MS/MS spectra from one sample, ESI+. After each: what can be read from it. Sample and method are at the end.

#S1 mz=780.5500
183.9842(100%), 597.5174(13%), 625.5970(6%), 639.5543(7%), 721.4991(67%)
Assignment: Tentative composition C42H80NNaO8P+. Retention 2246 s.

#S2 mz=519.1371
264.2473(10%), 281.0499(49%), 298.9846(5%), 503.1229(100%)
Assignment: Likely siloxane background ion. This scan alone may not settle the call. (p = 0.93). Retention 2471 s.

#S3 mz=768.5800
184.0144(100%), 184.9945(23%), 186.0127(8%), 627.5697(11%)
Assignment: Tentative composition C44H81NO7P+. What was isolated is the M+2 isotope of that ion. (p = 0.53). Retention 2304 s.

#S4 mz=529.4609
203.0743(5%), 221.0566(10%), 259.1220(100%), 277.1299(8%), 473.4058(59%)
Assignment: Ion formula C35H61O3+; adduct and structure open. This scan alone may not settle the call. Much of the strong signal is not assigned to this ion. Retention 3326 s.

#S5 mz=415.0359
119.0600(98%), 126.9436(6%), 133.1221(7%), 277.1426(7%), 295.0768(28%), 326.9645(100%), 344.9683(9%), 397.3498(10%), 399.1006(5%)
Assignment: Low-mass fragments fit 133.1221 C7H17O2+, 119.0600 C7H7N2+. Retention 2468 s.

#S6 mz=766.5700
184.0125(53%), 361.2645(24%), 378.2688(12%), 389.3214(6%) <C29H41+>, 392.2847(5%), 406.2987(99%), 406.9127(5%), 526.3785(4%), 625.5648(100%), 707.5544(10%), 748.6334(16%)
Assignment: Tentative composition C44H81NO7P+. This scan alone may not settle the call. (p = 0.66). Retention 3078 s.

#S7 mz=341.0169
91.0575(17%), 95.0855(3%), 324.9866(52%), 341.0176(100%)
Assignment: Candidate ion formulas, none certain: C14H14ClN2O2S2+ (score 0.51, explains 77%). If right, neutral C14H13ClN2O2S2, [M+H]+. If C14H14ClN2O2S2+: assigned ions: 324.9866 C13H10ClN2O2S2+, 95.0855 C7H11+. Retention 2135 s.

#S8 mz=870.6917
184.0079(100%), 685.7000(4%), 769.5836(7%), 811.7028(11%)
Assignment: Tentative composition C50H97NO8P+. Retention 3527 s.

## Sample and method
Source: Homo sapiens
Mass spectrometer: LTQ Orbitrap Velos
Preparation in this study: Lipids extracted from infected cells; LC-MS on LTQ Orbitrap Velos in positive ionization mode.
Time: 0 h post-infection
Dose: MOI 5
Strain: 2B4
Material: cells
Treatment: icSARS-CoV delta ORF6 mutant infection
Method: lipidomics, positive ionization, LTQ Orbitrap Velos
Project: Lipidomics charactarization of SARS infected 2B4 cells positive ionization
